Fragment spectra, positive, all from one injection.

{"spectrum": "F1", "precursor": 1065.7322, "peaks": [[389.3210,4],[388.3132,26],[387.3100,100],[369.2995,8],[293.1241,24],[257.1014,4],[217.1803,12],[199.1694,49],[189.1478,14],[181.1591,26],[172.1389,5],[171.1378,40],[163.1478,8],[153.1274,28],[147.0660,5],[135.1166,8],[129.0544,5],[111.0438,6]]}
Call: Likely formula C28H52O9 ([2M+H]+, ion C56H105O18+). This ion alone may not settle the call. Confidence 0.74. Elutes at 413 s.
Assigned peaks: m/z 111.0438 C6H7O2+; m/z 129.0544 C6H9O3+; m/z 135.1166 C10H15+; m/z 153.1274 C10H17O+; m/z 163.1478 C12H19+; m/z 171.1378 C10H19O2+; m/z 181.1591 C12H21O+; m/z 189.1478 C10H21O3+; m/z 199.1694 C12H23O2+; m/z 217.1803 C12H25O3+; m/z 257.1014 C12H17O6+; m/z 369.2995 C22H41O4+; m/z 387.3100 C22H43O5+; m/z 389.3210 C29H41+

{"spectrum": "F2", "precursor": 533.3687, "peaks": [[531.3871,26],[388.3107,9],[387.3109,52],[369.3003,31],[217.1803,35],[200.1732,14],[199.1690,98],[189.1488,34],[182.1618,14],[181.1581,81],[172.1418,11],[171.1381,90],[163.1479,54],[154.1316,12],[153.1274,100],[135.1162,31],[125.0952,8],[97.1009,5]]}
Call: Tentatively CCCCCCCCCC(CC(=O)OC(CCCCCCC)CC(=O)O)OC1OC(C)C(O)C(O)C1O or a related isomer (C28H52O9, [M+H]+). Likely class: Fatty Acyls. Confidence 0.52. Elutes at 414 s.
Assigned peaks: m/z 97.1009 C7H13+; m/z 125.0952 C8H13O+; m/z 135.1162 C10H15+; m/z 153.1274 C10H17O+; m/z 163.1479 C12H19+; m/z 171.1381 C10H19O2+; m/z 181.1581 C12H21O+; m/z 189.1488 C10H21O3+; m/z 199.1690 C12H23O2+; m/z 217.1803 C12H25O3+; m/z 369.3003 C22H41O4+ (loss of C6H12O5); m/z 387.3109 C22H43O5+ (loss of C6H10O4)
Possible structures for C28H52O9 [M+H]+ (probability): CCCCCCCCCC(CC(=O)OC(CCCCCCC)CC(=O)O)OC1OC(C)C(O)C(O)C1O: 26%; CCCCCCCCCC(CC(=O)O)OC(=O)CC(CCCCCCC)OC1OC(C)C(O)C(O)C1O: 18%; other: 56%

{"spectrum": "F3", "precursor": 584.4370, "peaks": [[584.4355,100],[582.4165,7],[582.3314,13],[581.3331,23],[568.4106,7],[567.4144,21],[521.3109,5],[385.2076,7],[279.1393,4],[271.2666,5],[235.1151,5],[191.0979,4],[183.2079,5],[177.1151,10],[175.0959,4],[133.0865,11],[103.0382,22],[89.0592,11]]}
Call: Tentative composition C29H62NO10+. Elutes at 414 s.

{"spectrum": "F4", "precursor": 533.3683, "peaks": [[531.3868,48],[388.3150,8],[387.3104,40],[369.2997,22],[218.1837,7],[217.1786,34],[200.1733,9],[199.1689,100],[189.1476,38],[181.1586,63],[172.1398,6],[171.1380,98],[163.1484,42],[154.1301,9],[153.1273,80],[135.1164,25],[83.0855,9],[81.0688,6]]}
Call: Tentatively CCCCCCCCCC(CC(=O)OC(CCCCCCC)CC(=O)O)OC1OC(C)C(O)C(O)C1O or a related isomer (C28H52O9, [M+H]+). Likely class: Fatty Acyls. Confidence 0.52. Elutes at 414 s.
Assigned peaks: m/z 81.0688 C6H9+; m/z 83.0855 C6H11+; m/z 135.1164 C10H15+; m/z 153.1273 C10H17O+; m/z 163.1484 C12H19+; m/z 171.1380 C10H19O2+; m/z 181.1586 C12H21O+; m/z 189.1476 C10H21O3+; m/z 199.1689 C12H23O2+; m/z 217.1786 C12H25O3+; m/z 369.2997 C22H41O4+ (loss of C6H12O5); m/z 387.3104 C22H43O5+ (loss of C6H10O4)
Possible structures for C28H52O9 [M+H]+ (probability): CCCCCCCCCC(CC(=O)OC(CCCCCCC)CC(=O)O)OC1OC(C)C(O)C(O)C1O: 26%; CCCCCCCCCC(CC(=O)O)OC(=O)CC(CCCCCCC)OC1OC(C)C(O)C(O)C1O: 18%; other: 56%

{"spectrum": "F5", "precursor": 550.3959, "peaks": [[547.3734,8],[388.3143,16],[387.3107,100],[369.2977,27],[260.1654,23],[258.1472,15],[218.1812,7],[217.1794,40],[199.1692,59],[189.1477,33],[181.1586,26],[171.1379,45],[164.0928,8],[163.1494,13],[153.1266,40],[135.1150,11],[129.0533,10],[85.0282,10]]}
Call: Tentatively CCCCCCCCCCCC(CC(=O)OC(CCCCC)CC(=O)O)OC1OC(C)C(O)C(O)C1O or a related isomer (C28H52O9, [M+NH4]+). Likely class: Fatty Acyls. Confidence 0.52. Elutes at 415 s.
Assigned peaks: m/z 85.0282 C4H5O2+; m/z 153.1266 C10H17O+; m/z 171.1379 C10H19O2+; m/z 181.1586 C12H21O+; m/z 189.1477 C10H21O3+; m/z 199.1692 C12H23O2+; m/z 217.1794 C12H25O3+; m/z 258.1472 C16H20NO2+; m/z 369.2977 C22H41O4+ (loss of C6H15NO5); m/z 387.3107 C22H43O5+ (loss of C6H13NO4)

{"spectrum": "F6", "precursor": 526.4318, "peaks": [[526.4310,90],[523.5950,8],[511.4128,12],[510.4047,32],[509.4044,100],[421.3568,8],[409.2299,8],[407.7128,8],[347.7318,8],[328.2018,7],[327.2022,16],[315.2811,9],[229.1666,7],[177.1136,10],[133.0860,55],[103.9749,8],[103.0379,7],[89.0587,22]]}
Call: Likely formula C27H56O8 ([M+NH4]+, ion C27H60NO8+). A better scan would help confirm this. Confidence 0.82. Elutes at 416 s.
Assigned peaks: m/z 103.0379 C4H7O3+; m/z 509.4044 C27H57O8+ (loss of NH3); m/z 526.4310 C27H60NO8+ precursor
Possible structures for C27H56O8 [M+NH4]+ (probability): CCCCCCCCCCCCCOCCOCCOCCOCCOCCOCCOCCO: 18%; CC(C)CCCCCCCCCCOCCOCCOCCOCCOCCOCCOCCO: 13%; other: 69%

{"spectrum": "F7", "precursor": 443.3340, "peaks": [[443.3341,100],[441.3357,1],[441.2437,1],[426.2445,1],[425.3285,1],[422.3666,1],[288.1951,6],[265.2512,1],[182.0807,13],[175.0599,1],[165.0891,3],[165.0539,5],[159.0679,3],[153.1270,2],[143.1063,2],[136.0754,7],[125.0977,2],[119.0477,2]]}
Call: Tentative composition C23H48NaO6+. This ion alone may not settle the call. Elutes at 417 s.

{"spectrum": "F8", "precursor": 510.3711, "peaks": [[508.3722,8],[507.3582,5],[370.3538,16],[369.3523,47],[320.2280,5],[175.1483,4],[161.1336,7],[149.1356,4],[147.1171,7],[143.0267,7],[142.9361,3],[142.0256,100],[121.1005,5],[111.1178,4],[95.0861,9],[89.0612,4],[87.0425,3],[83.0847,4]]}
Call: Tentatively CC(C)CCCC(C)C1CCC2C3CC=C4CC(OP(=O)(O)OCCN)CCC4(C)C3CCC12C or a related isomer (C29H52NO4P, [M+H]+). Likely class: Steroids and steroid derivatives. A better scan would help confirm this. Confidence 0.55. Elutes at 417 s.
Assigned peaks: m/z 95.0861 C7H11+; m/z 121.1005 C9H13+; m/z 142.0256 C2H9NO4P+; m/z 147.1171 C11H15+; m/z 175.1483 C13H19+; m/z 369.3523 C27H45+ (loss of C2H8NO4P)
Possible structures for C29H52NO4P [M+H]+ (probability): CC(C)CCCC(C)C1CCC2C3CC=C4CC(OP(=O)(O)OCCN)CCC4(C)C3CCC12C: 13%; other: 87%

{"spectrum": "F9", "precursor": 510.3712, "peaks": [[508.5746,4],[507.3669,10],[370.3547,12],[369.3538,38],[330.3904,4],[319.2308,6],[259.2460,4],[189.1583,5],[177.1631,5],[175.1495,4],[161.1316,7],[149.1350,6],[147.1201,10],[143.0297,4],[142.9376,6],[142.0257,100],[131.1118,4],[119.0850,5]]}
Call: Tentatively CC(C)CCCC(C)C1CCC2C3CC=C4CC(OP(=O)(O)OCCN)CCC4(C)C3CCC12C or a related isomer (C29H52NO4P, [M+H]+). A better scan would help confirm this. Confidence 0.59. Elutes at 418 s.
Assigned peaks: m/z 119.0850 C9H11+; m/z 142.0257 C2H9NO4P+; m/z 161.1316 C12H17+; m/z 177.1631 C13H21+
Possible structures (probability): CC(C)CCCC(C)C1CCC2C3CC=C4CC(OP(=O)(O)OCCN)CCC4(C)C3CCC12C as [M+H]+: 36%; CC(C)CCCC(C)C1CCC2C3CC=C4CC(OP5(=O)OCCO5)CCC4(C)C3CCC12C as [M+NH4]+: 3%; other: 61%

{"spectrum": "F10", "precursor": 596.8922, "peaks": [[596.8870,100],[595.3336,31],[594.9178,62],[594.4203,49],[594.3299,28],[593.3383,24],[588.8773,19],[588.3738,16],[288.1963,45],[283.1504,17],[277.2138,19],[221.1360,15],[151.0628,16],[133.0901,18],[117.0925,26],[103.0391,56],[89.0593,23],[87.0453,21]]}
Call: Fragments with one fitting formula: 103.0391 C4H7O3+, 89.0593 C4H9O2+. Often a marker: 89.0593 (polyethylene glycol unit); isomers are possible. Elutes at 418 s.

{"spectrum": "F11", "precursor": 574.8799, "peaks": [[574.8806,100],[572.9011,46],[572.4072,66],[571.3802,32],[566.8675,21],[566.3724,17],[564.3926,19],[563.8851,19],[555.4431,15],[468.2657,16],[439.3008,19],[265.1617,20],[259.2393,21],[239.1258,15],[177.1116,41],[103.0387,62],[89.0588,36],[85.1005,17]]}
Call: Fragments with one fitting formula: 103.0387 C4H7O3+, 85.1005 C6H13+. Elutes at 419 s.

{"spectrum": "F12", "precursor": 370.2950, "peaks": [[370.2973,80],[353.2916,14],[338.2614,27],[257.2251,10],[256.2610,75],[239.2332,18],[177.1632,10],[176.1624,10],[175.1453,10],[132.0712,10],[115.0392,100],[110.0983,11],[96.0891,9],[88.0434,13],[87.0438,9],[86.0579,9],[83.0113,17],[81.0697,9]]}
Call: Fragments with one fitting formula: 115.0392 C5H7O3+, 87.0438 C4H7O2+, 81.0697 C6H9+. Elutes at 421 s.

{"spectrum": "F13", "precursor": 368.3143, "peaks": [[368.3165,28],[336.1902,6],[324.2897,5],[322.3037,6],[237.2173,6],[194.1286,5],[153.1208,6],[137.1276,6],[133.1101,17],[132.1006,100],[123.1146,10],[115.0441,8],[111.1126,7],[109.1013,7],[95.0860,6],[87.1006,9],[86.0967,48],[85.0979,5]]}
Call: Likely formula C22H41NO3 ([M+H]+, ion C22H42NO3+). Elutes at 424 s.

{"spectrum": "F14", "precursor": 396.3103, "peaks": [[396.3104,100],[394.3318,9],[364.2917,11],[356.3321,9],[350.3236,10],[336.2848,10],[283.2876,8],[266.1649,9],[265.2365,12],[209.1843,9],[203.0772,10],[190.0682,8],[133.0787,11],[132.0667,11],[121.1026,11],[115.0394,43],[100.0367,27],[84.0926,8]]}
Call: Tentative composition C23H42NO4+. Elutes at 427 s.

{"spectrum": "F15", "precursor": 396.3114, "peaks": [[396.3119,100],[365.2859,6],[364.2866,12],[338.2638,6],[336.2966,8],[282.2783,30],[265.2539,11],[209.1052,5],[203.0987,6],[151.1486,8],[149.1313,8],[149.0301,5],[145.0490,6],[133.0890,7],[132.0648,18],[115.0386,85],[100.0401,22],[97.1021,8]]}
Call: Tentative composition C23H42NO4+. Confidence 0.55. Elutes at 429 s.
Assigned peaks: m/z 100.0401 C4H6NO2+; m/z 115.0386 C5H7O3+; m/z 132.0648 C5H10NO3+; m/z 145.0490 C6H9O4+; m/z 149.1313 C11H17+; m/z 151.1486 C11H19+; m/z 282.2783 C18H36NO+ (loss of C5H6O3); m/z 396.3119 C23H42NO4+ precursor

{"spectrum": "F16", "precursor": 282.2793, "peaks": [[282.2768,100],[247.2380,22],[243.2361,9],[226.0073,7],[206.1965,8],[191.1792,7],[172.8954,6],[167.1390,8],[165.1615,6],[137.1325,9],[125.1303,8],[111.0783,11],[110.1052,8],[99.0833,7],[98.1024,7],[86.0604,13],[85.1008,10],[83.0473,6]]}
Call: Fragments with one fitting formula: 137.1325 C10H17+, 86.0604 C4H8NO+, 85.1008 C6H13+. Elutes at 430 s.

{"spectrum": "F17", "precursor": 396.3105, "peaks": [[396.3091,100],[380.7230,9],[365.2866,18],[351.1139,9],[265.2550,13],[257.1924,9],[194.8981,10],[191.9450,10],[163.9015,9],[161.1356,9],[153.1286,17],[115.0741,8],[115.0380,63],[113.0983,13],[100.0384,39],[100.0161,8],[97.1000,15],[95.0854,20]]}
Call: Ion formula C23H42NO4+; adduct and structure open. Elutes at 430 s.

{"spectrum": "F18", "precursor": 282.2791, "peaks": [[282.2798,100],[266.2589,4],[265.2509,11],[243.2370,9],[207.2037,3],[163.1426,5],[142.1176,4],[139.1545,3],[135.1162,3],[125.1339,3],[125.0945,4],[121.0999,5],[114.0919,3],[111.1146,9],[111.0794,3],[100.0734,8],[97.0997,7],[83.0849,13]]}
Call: A weak lead: FA 18:1 amide, C18H35NO, [M+H]+. Elutes at 430 s.

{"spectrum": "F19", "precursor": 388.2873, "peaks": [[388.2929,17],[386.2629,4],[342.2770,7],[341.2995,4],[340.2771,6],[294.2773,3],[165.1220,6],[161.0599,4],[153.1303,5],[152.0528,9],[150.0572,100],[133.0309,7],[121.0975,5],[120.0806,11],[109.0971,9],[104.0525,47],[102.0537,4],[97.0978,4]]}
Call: [M+H]+ of C21H41NO3S; probably Met-C16:0, CCCCCCCCCCCCCCCC(=O)NC(CCSC)C(=O)O or a near isomer. Likely class: Carboxylic acids and derivatives. Confidence 0.80. Elutes at 434 s.
Assigned peaks: m/z 102.0537 C4H8NO2+; m/z 104.0525 C4H10NS+; m/z 120.0806 C8H10N+; m/z 133.0309 C5H9O2S+; m/z 150.0572 C5H12NO2S+; m/z 152.0528 C8H10NS+
Possible structures for C21H41NO3S [M+H]+ (probability): Met-C16:0, CCCCCCCCCCCCCCCC(=O)NC(CCSC)C(=O)O: 80%; other: 20%

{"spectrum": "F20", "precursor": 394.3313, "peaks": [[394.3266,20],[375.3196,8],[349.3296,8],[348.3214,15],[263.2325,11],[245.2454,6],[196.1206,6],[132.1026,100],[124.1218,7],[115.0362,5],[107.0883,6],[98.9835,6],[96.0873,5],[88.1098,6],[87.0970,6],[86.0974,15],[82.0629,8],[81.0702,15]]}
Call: A weak lead: FA 18:2 amide of leucine, C24H43NO3, [M+H]+. Confidence 0.58. Elutes at 434 s.
Assigned peaks: m/z 81.0702 C6H9+; m/z 132.1026 C6H14NO2+; m/z 394.3266 C24H44NO3+ precursor

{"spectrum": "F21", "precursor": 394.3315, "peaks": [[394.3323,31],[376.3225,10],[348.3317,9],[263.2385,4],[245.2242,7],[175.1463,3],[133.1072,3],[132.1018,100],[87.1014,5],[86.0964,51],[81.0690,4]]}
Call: Likely formula C24H43NO3 ([M+H]+, ion C24H44NO3+). Likely class: Carboxylic acids and derivatives. A better scan would help confirm this. Confidence 0.85. Elutes at 436 s.
Assigned peaks: m/z 86.0964 C5H12N+; m/z 132.1018 C6H14NO2+; m/z 394.3323 C24H44NO3+ precursor

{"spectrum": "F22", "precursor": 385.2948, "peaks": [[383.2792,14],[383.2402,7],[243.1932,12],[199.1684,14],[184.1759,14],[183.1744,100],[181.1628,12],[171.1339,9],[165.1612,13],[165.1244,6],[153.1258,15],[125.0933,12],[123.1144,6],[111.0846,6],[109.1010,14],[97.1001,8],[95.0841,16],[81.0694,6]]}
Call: Tentative composition C22H41O5+. This ion alone may not settle the call. Confidence 0.56. Elutes at 438 s.
Assigned peaks: m/z 81.0694 C6H9+; m/z 97.1001 C7H13+; m/z 109.1010 C8H13+; m/z 183.1744 C12H23O+; m/z 199.1684 C12H23O2+ (loss of C10H18O3)

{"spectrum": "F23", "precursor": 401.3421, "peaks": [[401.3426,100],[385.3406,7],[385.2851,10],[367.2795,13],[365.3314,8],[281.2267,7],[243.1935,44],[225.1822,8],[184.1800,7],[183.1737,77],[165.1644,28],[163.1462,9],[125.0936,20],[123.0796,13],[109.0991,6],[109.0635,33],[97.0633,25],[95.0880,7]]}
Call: Ion formula C27H45O2+; adduct and structure open. A better scan would help confirm this. Elutes at 439 s.

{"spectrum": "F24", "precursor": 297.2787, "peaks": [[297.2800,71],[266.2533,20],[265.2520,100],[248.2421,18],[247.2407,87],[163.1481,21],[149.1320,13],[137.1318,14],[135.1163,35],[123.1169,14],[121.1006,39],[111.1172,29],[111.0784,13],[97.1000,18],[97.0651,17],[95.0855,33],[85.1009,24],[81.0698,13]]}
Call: Mass differences fit CH4O to 265.2520. Candidate ion formulas, none certain: C19H37O2+ (76% of fragment height). If right, neutral C19H36O2, [M+H]+. If C19H37O2+: peaks explained: 265.2520 C18H33O+, 247.2407 C18H31+, 163.1481 C12H19+, 149.1320 C11H17+, 137.1318 C10H17+, 135.1163 C10H15+, 123.1169 C9H15+, 121.1006 C9H13+, 111.1172 C8H15+, 97.1000 C7H13+, 97.0651 C6H9O+, 95.0855 C7H11+, 85.1009 C6H13+, 81.0698 C6H9+. Elutes at 440 s.

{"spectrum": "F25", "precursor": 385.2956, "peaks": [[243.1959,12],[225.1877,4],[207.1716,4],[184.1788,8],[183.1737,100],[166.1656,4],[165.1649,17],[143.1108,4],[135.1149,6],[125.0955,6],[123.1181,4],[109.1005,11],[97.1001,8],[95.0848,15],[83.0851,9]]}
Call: Fragments with one fitting formula: 109.1005 C8H13+, 95.0848 C7H11+, 83.0851 C6H11+. Candidate ion formulas, none certain: C22H41O5+ (50% of fragment height); C23H37N4O+ (43% of fragment height). Elutes at 440 s.

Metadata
Sample origin: Homo sapiens
Mass spectrometer: maXis
Study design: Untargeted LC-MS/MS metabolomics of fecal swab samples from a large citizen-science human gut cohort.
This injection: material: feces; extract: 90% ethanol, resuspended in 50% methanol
Title: AmericanGut3K dataset
Tags: Fecal
MassIVE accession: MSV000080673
